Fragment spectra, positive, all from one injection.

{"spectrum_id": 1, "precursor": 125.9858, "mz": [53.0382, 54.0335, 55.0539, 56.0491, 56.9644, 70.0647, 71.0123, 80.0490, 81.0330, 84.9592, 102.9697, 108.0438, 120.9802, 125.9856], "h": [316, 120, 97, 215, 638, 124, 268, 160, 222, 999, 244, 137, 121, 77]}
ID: Probably not a sample metabolite as such: calcium adduct ion, CaC3H4NO2+. The spectrum may be mixed. tR 752 s. Collision energy 35.

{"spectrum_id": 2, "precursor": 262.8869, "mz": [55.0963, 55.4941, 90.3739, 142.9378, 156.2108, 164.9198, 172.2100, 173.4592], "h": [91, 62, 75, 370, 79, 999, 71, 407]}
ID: Reads as inorganic or metal-containing ion. This scan alone may not settle the call. tR 753 s. Collision energy 35.

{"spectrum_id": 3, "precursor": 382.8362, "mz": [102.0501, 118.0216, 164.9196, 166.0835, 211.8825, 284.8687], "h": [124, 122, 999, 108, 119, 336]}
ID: Reads as inorganic or metal-containing ion. This scan alone may not settle the call. tR 753 s. Collision energy 35.

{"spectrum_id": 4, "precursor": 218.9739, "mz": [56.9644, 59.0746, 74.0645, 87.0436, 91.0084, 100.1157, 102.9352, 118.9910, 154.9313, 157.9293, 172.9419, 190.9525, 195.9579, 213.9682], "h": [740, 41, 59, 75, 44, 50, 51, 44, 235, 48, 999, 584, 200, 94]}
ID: Reads as inorganic or metal-containing ion. tR 754 s. Collision energy 35.

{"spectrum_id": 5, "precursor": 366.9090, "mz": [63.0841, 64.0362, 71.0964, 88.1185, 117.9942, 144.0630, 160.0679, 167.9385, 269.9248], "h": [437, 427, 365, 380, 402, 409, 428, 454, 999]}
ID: Reads as inorganic or metal-containing ion. This scan alone may not settle the call. tR 755 s. Collision energy 35.

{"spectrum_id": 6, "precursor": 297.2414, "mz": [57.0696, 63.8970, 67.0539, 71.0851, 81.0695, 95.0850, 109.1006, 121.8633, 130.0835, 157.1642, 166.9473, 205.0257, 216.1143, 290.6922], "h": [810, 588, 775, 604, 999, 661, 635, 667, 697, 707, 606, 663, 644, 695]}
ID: C18H33O3+; most likely C18H32O3 as [M+H]+. No structure assigned. Some main peaks are unassigned, so the spectrum may be mixed. tR 755 s. Collision energy 35.

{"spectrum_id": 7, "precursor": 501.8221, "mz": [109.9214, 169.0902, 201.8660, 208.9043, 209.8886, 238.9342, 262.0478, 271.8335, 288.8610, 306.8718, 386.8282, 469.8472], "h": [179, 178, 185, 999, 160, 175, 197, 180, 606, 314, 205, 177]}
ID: Reads as inorganic or metal-containing ion. tR 756 s. Collision energy 35.

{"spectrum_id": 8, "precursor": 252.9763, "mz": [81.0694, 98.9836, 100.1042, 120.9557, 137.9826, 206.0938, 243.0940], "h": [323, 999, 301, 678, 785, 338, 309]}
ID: Reads as inorganic or metal-containing ion. This scan alone may not settle the call. tR 757 s. Collision energy 35.

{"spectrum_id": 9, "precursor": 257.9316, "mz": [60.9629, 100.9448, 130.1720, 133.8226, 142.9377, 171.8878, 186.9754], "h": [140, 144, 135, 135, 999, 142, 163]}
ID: Reads as inorganic or metal-containing ion. tR 758 s. Collision energy 35.

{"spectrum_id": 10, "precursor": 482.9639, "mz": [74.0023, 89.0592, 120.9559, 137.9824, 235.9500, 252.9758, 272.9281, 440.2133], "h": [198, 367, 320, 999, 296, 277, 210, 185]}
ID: Reads as inorganic or metal-containing ion. tR 758 s. Collision energy 35.

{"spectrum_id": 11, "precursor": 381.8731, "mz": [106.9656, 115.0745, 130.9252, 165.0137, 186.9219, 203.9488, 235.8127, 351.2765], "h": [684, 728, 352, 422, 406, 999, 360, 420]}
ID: Reads as inorganic or metal-containing ion. This scan alone may not settle the call. tR 759 s. Collision energy 35.

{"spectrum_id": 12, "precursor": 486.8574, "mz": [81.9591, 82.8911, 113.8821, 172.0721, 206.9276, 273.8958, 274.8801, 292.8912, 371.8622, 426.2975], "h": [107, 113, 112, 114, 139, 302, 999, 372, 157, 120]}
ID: Reads as inorganic or metal-containing ion. tR 760 s. Collision energy 35.

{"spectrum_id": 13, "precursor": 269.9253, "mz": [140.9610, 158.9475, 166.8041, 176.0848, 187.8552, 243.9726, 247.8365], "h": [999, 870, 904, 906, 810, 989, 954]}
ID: Reads as inorganic or metal-containing ion. tR 762 s. Collision energy 35.

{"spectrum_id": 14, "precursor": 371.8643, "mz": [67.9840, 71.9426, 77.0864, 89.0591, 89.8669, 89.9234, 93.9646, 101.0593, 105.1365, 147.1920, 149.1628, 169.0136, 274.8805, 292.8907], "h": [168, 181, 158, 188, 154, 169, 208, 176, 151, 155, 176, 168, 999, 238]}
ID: Reads as inorganic or metal-containing ion. The spectrum may be mixed. tR 762 s. Collision energy 35.

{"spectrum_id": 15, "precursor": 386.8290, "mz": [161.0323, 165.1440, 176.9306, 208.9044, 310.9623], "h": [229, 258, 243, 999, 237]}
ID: Reads as inorganic or metal-containing ion. tR 764 s. Collision energy 35.

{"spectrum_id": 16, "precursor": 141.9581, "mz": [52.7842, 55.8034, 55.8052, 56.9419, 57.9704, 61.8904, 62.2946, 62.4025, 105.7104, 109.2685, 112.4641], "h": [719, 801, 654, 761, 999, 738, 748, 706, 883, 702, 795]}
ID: Reads as inorganic or metal-containing ion. This scan alone may not settle the call. tR 764 s. Collision energy 35.

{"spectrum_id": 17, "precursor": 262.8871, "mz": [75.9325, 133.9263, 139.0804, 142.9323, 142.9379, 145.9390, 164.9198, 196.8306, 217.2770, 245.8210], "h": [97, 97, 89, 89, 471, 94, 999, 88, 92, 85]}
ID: Reads as inorganic or metal-containing ion. This scan alone may not settle the call. tR 765 s. Collision energy 35.

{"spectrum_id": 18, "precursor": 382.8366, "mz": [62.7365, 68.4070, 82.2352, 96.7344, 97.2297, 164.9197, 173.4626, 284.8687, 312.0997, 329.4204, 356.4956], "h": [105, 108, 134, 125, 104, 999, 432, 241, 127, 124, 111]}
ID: Reads as inorganic or metal-containing ion. This scan alone may not settle the call. tR 766 s. Collision energy 35.

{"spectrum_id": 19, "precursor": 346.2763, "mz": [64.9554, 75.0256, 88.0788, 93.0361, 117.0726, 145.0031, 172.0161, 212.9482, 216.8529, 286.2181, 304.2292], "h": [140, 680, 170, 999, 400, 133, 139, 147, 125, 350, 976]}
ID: Neutral losses: C3H6 to 304.2292. Formula candidates: C19H40NO2S+ (score 0.26, explains 64%). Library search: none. tR 768 s. Collision energy 35.

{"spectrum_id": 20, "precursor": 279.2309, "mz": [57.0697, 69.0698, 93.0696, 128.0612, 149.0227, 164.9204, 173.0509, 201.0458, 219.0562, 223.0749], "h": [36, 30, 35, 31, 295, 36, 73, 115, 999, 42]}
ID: Ion formula C18H31O2+; adduct and structure open. This scan alone may not settle the call. Some main peaks are unassigned, so the spectrum may be mixed. The spectrum may be mixed. tR 769 s. Collision energy 35.

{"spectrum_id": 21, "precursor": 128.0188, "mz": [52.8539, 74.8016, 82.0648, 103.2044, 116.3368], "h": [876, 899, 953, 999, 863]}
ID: Probably not a sample metabolite as such: magnesium adduct ion, MgC3H6NO3+. This scan alone may not settle the call. tR 769 s. Collision energy 35.

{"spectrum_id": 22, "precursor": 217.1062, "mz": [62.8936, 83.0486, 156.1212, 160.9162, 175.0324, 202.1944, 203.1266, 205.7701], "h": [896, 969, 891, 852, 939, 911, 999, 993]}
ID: Best ion formula, uncertain: C10H17O5+. This scan alone may not settle the call. Some main peaks are unassigned, so the spectrum may be mixed. tR 769 s. Collision energy 35.

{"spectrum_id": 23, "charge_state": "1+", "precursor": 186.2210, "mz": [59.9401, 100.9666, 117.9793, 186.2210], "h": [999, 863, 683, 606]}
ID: Ion formula C12H28N+; adduct and structure open. Some main peaks are unassigned, so the spectrum may be mixed. tR 770 s. Collision energy 35.

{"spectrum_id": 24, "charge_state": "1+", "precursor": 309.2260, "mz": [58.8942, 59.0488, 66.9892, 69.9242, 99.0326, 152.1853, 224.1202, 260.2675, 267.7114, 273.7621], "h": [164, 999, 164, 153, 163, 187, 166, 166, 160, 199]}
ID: Ion formula C15H33O6+; adduct and structure open. This scan alone may not settle the call. Some main peaks are unassigned, so the spectrum may be mixed. tR 770 s. Collision energy 35.

{"spectrum_id": 25, "precursor": 149.0703, "mz": [53.0382, 65.0382, 80.0490, 105.8640, 108.0438, 110.9059, 121.0279, 126.0544, 149.0705], "h": [378, 483, 296, 307, 865, 221, 457, 999, 558], "ann": ["C4H5+ loss of C4H4N2O", "C5H5+ loss of C3H4N2O", "C5H6N+ loss of C3H3NO", "", "C6H6NO+ loss of C2H3N", "", "", "", "precursor"]}
ID: Ion formula C8H9N2O+; adduct and structure open. The spectrum may be mixed. tR 773 s. Collision energy 35.

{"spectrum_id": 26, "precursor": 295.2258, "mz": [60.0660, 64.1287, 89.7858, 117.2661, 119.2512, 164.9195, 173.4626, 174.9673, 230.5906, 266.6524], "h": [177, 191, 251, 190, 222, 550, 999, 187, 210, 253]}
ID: Ion formula C18H31O3+; adduct and structure open. This scan alone may not settle the call. Some main peaks are unassigned, so the spectrum may be mixed. tR 774 s. Collision energy 35.

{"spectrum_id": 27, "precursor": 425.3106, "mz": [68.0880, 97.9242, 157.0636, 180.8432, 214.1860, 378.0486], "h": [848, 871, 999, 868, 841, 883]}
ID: Best ion formula, uncertain: C21H45O8+. This scan alone may not settle the call. Some main peaks are unassigned, so the spectrum may be mixed. tR 775 s. Collision energy 35.

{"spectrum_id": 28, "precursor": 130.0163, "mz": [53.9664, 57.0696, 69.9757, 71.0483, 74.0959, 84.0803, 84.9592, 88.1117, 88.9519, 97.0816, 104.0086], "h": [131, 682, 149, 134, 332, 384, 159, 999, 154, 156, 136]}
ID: No formula scored well. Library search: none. The spectrum may be mixed. tR 776 s. Collision energy 35.

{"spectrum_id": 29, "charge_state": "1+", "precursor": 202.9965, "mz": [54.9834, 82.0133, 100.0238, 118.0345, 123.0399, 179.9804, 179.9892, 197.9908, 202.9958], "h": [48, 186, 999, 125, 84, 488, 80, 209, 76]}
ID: Probably not a sample metabolite as such: magnesium adduct ion, MgC4H7N2O4S+. tR 778 s. Collision energy 35.

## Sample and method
Organism or sample type: Homo sapiens
Acquired on: Obitrap ID-X Tribrid
Study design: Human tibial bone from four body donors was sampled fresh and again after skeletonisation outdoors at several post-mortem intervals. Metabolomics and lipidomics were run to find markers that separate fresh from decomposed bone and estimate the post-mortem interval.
Decomposition stage: Skeletonised
Method: HILIC, positive ESI, metabolomics
Clinical group: deceased body donor
Material: tibial bone
Time: 872 days post-mortem
Dataset: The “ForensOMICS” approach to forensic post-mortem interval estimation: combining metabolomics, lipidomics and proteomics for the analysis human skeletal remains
